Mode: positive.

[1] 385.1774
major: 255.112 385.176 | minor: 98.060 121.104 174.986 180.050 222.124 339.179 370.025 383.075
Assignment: Ion formula probably C21H25N2O5+. A better scan would help confirm this. Elutes at 3.4 min.

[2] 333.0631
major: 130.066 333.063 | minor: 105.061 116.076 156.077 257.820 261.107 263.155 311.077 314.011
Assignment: [M+Na]+ of C12H14N4O4S; best candidate, uncertain: Sulfadimethoxine, COc1cc(NS(=O)(=O)c2ccc(N)cc2)nc(OC)n1. This ion alone may not settle the call. (p = 0.51). Elutes at 3.4 min.
Fragment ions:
  130.066 C9H8N+
  156.077 C6H10N3O2+ (C6H4NNaO2S lost)
  333.063 C12H14N4NaO4S+ (precursor)

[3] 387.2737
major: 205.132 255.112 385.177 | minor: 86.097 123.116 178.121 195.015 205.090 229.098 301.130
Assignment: Ion formula probably C20H36N4NaO2+. A better scan would help confirm this. Much of the strong signal is not assigned to this ion. Elutes at 3.4 min.

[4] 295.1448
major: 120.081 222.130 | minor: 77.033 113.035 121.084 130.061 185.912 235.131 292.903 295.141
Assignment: Ion formula probably C18H19N2O2+. (p = 0.55). Elutes at 3.5 min.
Fragment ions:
  113.035 C4H5N2O2+ (C14H14 lost)
  120.081 C8H10N+ (C10H9NO2 lost)
  295.141 C18H19N2O2+ (precursor)

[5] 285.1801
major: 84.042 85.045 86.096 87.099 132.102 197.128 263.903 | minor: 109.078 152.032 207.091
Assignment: Ion formula probably C14H25N2O4+. A better scan would help confirm this. Much of the strong signal is not assigned to this ion. Elutes at 3.5 min.

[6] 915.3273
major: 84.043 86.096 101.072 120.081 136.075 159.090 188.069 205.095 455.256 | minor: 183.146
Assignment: Fragments with one fitting formula: 120.081 C8H10N+, 86.096 C5H12N+. Commonly read as 120.081 (phenylalanine immonium), 86.096 (leucine or isoleucine immonium), though other structures fit. Elutes at 3.5 min.

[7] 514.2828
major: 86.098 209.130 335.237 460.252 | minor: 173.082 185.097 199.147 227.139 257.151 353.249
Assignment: [M+H]+ of C26H43NO7S; best candidate, uncertain: 7-oxo-taurodeoxycholate, CC(CCC(=O)NCCS(=O)(=O)O)C1CCC2C3C(=O)CC4CC(O)CCC4(C)C3CC(O)C12C. Likely class: Steroids and steroid derivatives. A better scan would help confirm this. (p = 0.55). Elutes at 3.6 min.
Candidates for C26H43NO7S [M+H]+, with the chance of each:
  55% 7-oxo-taurodeoxycholate, CC(CCC(=O)NCCS(=O)(=O)O)C1CCC2C3C(=O)CC4CC(O)CCC4(C)C3CC(O)C12C
  45% none of these
Fragment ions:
  335.237 C24H31O+ (C2H13NO6S lost)
  460.252 C26H38NO4S+ (3 H2O lost)

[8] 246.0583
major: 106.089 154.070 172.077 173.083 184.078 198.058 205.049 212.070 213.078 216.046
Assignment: Ion formula probably C13H12NO2S+. Elutes at 3.6 min.

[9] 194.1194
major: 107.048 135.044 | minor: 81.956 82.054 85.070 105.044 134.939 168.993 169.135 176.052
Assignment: No annotation. Elutes at 3.8 min.

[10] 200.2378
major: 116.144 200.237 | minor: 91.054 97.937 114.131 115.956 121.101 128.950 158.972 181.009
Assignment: Ion formula probably C13H30N+. Likely class: Organonitrogen compounds. (p = 0.83). Elutes at 3.8 min.
Fragment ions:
  116.144 C7H18N+ (C6H12 lost)
  200.237 C13H30N+ (precursor)

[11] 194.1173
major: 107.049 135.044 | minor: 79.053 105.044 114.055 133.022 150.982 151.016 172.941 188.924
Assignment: The ion is C11H16NO2+. A better scan would help confirm this. (p = 0.97). Elutes at 3.8 min.
Fragment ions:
  107.049 C7H7O+ (C4H9NO lost)
  114.055 C5H8NO2+ (C6H8 lost)
  135.044 C8H7O2+ (C3H9N lost)

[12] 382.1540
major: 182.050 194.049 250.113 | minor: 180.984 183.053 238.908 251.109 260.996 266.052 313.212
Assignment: Ion formula probably C16H24N5O4S+. (p = 0.64). Elutes at 3.9 min.
Candidates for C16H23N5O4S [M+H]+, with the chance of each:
  46% CSc1nc(NCC=C(C)C)c2ncn(C3OC(CO)C(O)C3O)c2n1
  54% none of these
Fragment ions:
  182.050 C6H8N5S+
  194.049 C7H8N5S+ (C9H16O4 lost)
  250.113 C13H18N2OS+•
  266.052 C15H10N2OS+•

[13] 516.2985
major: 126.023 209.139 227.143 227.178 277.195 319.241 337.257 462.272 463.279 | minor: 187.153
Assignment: The ion is C26H46NO7S+. Elutes at 4.0 min.

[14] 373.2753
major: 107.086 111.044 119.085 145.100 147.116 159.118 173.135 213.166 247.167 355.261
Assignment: The ion is C24H37O3+. Elutes at 4.0 min.

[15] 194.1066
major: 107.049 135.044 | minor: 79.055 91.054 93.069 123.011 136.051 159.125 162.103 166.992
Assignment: Not annotated. Elutes at 4.1 min.

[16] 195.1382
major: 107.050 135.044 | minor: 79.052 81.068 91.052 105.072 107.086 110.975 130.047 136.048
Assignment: Ion formula probably C12H19O2+. Much of the strong signal is not assigned to this ion. Elutes at 4.1 min.

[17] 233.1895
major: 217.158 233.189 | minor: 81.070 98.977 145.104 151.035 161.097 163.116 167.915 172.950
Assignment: Likely formula C16H24O ([M+H]+, ion C16H25O+). A better scan would help confirm this. (p = 0.75). Elutes at 4.1 min.
Fragment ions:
  81.070 C6H9+ (C10H16O lost)
  161.097 C11H13O+ (C5H12 lost)
  217.158 C15H21O+ (CH4 lost)
  233.189 C16H25O+ (precursor)

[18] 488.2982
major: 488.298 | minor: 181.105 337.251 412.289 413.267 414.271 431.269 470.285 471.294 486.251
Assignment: [M+Na]+ of C26H43NO6; probably glycocholic acid, CC(CCC(=O)NCC(=O)O)C1CCC2C3C(O)CC4CC(O)CCC4(C)C3CC(O)C12C or a near isomer. Elutes at 4.3 min.

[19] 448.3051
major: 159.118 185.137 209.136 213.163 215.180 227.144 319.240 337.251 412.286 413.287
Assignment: Likely formula C26H41NO5 ([M+H]+, ion C26H42NO5+). Elutes at 4.3 min.

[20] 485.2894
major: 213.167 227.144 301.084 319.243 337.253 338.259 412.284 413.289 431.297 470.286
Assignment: Ion formula probably C27H42NaO6+. A better scan would help confirm this. Much of the strong signal is not assigned to this ion. Elutes at 4.3 min.

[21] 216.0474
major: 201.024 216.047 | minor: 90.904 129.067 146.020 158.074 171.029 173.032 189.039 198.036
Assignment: Likely formula C12H9NOS ([M+H]+, ion C12H10NOS+). A better scan would help confirm this. (p = 0.81). Elutes at 4.3 min.
Fragment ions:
  201.024 C11H7NOS+•
  216.047 C12H10NOS+ (precursor)

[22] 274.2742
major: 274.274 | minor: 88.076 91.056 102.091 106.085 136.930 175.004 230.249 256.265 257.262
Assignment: Likely formula C16H35NO2 ([M+H]+, ion C16H36NO2+). Elutes at 4.4 min.

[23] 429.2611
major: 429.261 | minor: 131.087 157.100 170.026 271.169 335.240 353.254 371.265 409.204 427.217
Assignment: Ion formula probably C24H38NaO5+. Elutes at 4.4 min.

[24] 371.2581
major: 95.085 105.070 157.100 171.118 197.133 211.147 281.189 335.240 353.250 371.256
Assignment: The ion is C24H35O3+. Elutes at 4.4 min.

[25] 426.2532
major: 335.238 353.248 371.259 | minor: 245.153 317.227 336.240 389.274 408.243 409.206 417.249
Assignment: Precursor loses H2O to 408.243. Elutes at 4.5 min.

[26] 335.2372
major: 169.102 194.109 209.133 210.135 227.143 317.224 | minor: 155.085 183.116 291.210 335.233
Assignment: Ion formula probably C24H31O+. Possibly formed in the source. (p = 0.71). Elutes at 4.5 min.
Fragment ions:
  155.085 C12H11+ (C12H20O lost)
  183.116 C14H15+ (C10H16O lost)
  194.109 C15H14+•
  209.133 C16H17+ (C8H14O lost)
  227.143 C16H19O+ (C8H12 lost)
  291.210 C22H27+ (C2H4O lost)

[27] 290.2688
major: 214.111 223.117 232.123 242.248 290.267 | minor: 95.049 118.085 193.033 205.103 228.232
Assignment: Not annotated. Elutes at 4.5 min.

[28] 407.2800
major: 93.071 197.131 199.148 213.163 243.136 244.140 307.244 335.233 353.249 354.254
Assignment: The ion is C24H39O5+. A better scan would help confirm this. Elutes at 4.5 min.

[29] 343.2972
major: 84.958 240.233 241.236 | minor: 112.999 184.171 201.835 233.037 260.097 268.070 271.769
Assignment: The ion is C19H39N2O3+. A better scan would help confirm this. Much of the strong signal is not assigned to this ion. Elutes at 4.6 min.

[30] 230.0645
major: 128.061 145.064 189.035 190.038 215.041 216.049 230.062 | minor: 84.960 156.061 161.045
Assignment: Ion formula probably C13H12NOS+. A better scan would help confirm this. Much of the strong signal is not assigned to this ion. Elutes at 4.7 min.

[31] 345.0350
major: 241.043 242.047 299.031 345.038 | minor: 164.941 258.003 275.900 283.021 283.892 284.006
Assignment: Ion formula probably C16H13N2O3S2+. A better scan would help confirm this. (p = 0.65). Elutes at 4.8 min.
Fragment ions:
  241.043 C13H9N2OS+ (C3H4O2S lost)
  258.003 C13H8NOS2+ (C3H5NO2 lost)
  284.006 C14H8N2OS2+•
  299.031 C15H11N2OS2+ (CH2O2 lost)
  345.038 C16H13N2O3S2+ (precursor)

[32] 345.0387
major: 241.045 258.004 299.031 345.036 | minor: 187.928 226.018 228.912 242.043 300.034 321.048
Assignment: Precursor loses CH2O2 to 299.031. Elutes at 4.8 min.

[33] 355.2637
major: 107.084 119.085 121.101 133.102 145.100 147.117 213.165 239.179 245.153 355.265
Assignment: The ion is C24H35O2+. Elutes at 4.8 min.

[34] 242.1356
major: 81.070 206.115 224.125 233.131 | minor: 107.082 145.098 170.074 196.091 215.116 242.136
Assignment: Precursor loses H2O to 224.125, 2 H2O to 206.115. Elutes at 4.9 min.

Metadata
Source: Bacteroides fragilis
Mass spectrometer: maXis
Preparation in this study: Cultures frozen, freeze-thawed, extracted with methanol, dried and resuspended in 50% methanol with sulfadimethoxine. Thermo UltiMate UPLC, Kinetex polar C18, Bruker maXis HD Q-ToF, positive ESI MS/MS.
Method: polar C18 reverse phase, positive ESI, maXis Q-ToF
Strain: Bacteroides fragilis CL03T12C07
Medium: fecal culture medium with bile salts
Time: 72 h anaerobic incubation
Extract: methanol
Material: bacterial culture
Dataset: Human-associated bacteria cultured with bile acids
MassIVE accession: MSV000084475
